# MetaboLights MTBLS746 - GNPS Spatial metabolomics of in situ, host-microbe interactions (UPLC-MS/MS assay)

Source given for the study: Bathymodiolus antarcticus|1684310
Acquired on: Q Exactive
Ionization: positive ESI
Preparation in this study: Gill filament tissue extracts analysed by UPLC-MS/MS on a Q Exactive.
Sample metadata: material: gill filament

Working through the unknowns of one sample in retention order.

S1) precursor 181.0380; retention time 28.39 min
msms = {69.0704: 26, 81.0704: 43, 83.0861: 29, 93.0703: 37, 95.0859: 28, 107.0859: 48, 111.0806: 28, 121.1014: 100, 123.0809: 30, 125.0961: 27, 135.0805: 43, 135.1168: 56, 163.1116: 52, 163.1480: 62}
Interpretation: No confident formula. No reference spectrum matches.

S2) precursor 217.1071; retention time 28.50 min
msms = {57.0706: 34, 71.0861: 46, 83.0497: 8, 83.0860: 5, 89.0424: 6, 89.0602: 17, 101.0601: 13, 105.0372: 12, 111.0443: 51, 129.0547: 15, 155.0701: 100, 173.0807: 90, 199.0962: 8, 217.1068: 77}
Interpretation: Tentatively Lactone G (AA-DEG), O=C1CCCCC(=O)OCCOCCO1 or a related isomer (C10H16O5, [M+H]+).
Possible structures for C10H16O5 [M+H]+ (probability): Lactone G (AA-DEG), O=C1CCCCC(=O)OCCOCCO1, p=0.30; not listed, p=0.70
Peak formulas, by exact mass: 57.0706: C4H9+ (loss of C6H8O5); 71.0861: C5H11+ (loss of C5H6O5); 83.0497: C5H7O+ (loss of C5H10O4); 83.0860: C6H11+ (loss of C4H6O5); 89.0602: C4H9O2+ (loss of C6H8O3); 101.0601: C5H9O2+ (loss of C5H8O3); 111.0443: C6H7O2+ (loss of C4H10O3); 129.0547: C6H9O3+ (loss of C4H8O2); 155.0701: C8H11O3+ (loss of C2H6O2); 173.0807: C8H13O4+ (loss of C2H4O); 199.0962: C10H15O4+ (loss of H2O); 217.1068: C10H17O5+ (precursor)

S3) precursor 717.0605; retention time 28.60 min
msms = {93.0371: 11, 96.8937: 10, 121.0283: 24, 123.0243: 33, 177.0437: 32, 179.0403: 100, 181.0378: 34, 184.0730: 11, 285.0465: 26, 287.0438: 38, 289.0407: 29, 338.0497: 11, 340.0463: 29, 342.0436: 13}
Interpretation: Fragments with one fitting formula: 121.0283 C7H5O2+. No confident formula. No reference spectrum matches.

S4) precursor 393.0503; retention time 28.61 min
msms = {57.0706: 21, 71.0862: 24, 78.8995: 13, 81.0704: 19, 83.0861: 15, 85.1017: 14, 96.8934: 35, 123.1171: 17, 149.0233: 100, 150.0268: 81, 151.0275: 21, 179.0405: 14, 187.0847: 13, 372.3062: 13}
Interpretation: Fragments with one fitting formula: 149.0233 C8H5O3+, 123.1171 C9H15+, 85.1017 C6H13+, 83.0861 C6H11+, 81.0704 C6H9+, 71.0862 C5H11+. Possible markers: 149.0233 (phthalate). No confident formula. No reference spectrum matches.

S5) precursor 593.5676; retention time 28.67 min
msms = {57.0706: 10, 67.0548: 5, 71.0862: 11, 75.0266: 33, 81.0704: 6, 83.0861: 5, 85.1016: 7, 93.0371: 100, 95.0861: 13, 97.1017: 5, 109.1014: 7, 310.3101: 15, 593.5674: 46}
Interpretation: Fragments with one fitting formula: 109.1014 C8H13+, 95.0861 C7H11+, 85.1016 C6H13+, 81.0704 C6H9+, 71.0862 C5H11+. Formula candidates: C39H77OS+ (score 0.26, explains 79%). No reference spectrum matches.

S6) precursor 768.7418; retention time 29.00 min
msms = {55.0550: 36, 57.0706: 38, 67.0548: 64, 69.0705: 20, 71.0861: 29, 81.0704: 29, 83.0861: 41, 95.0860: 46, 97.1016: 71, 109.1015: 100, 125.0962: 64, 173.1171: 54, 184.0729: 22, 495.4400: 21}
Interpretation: Fragments with one fitting formula: 125.0962 C8H13O+, 109.1015 C8H13+, 97.1016 C7H13+, 95.0860 C7H11+, 83.0861 C6H11+, 81.0704 C6H9+, 71.0861 C5H11+, 69.0705 C5H9+, 67.0548 C5H7+. No confident formula. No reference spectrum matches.

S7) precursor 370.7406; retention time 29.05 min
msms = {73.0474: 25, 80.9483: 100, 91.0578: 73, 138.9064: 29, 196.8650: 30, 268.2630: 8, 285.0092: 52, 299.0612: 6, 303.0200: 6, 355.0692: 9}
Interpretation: Probably not a sample metabolite as such: salt cluster ion, Cl6Na7+.

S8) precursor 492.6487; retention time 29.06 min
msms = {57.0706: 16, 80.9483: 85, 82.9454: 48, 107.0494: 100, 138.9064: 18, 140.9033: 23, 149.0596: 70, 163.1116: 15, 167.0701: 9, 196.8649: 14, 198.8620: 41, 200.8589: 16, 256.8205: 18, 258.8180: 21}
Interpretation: Fragments with one fitting formula: 163.1116 C11H15O+, 107.0494 C7H7O+. No confident formula. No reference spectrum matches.

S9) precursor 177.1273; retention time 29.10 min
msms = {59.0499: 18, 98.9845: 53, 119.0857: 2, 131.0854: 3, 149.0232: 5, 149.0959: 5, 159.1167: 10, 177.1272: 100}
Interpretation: Ion formula C12H17O+; adduct and structure open.

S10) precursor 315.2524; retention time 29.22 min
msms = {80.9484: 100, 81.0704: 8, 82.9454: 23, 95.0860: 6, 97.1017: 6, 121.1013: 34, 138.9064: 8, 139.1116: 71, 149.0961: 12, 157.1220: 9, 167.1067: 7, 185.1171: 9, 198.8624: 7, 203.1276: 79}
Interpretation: Ion C18H35O4+, likely [M+H]+ of C18H34O4; structure open. Class: Fatty Acyls.
Possible structures for C18H34O4 [M+H]+ (probability): Dibutyl sebacate, CCCCOC(=O)CCCCCCCCC(=O)OCCCC, p=0.28; bis(2-methylpropyl) decanedioate, CC(C)COC(=O)CCCCCCCCC(=O)OCC(C)C, p=0.06; 1-O-butyl 10-O-(2-methylpropyl) decanedioate, CCCCOC(=O)CCCCCCCCC(=O)OCC(C)C, p=0.03; not listed, p=0.63
Peak formulas, by exact mass: 81.0704: C6H9+; 95.0860: C7H11+; 97.1017: C7H13+; 121.1013: C9H13+ (loss of C9H22O4); 139.1116: C9H15O+ (loss of C9H20O3); 149.0961: C10H13O+ (loss of C8H22O3); 157.1220: C9H17O2+ (loss of C9H18O2); 167.1067: C10H15O2+ (loss of C8H20O2); 185.1171: C10H17O3+ (loss of C8H18O); 203.1276: C10H19O4+ (loss of C8H16)

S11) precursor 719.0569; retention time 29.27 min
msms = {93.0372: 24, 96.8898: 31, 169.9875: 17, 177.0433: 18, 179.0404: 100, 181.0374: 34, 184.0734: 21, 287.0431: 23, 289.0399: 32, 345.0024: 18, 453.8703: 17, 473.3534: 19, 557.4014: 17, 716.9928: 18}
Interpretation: No confident formula. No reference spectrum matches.

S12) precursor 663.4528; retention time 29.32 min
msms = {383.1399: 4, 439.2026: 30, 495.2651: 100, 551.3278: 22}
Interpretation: Likely Tris(2,4-di-tert-butylphenyl)phosphate, CC(C)(C)c1ccc(OP(=O)(Oc2ccc(C(C)(C)C)cc2C(C)(C)C)Oc2ccc(C(C)(C)C)cc2C(C)(C)C)c(C(C)(C)C)c1 (C42H63O4P, [M+H]+).

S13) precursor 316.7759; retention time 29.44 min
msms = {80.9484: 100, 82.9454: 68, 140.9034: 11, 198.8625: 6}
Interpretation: Likely inorganic or metal-containing ion.

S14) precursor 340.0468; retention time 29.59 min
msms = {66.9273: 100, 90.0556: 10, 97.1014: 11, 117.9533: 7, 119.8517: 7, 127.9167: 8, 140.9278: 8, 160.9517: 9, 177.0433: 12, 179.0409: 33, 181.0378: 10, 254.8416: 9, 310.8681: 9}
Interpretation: Likely inorganic or metal-containing ion.

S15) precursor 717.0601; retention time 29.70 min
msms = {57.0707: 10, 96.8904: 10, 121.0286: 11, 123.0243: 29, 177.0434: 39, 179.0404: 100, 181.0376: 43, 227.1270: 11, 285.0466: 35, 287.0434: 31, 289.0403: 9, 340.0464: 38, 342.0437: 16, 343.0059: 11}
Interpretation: No confident formula. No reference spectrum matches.
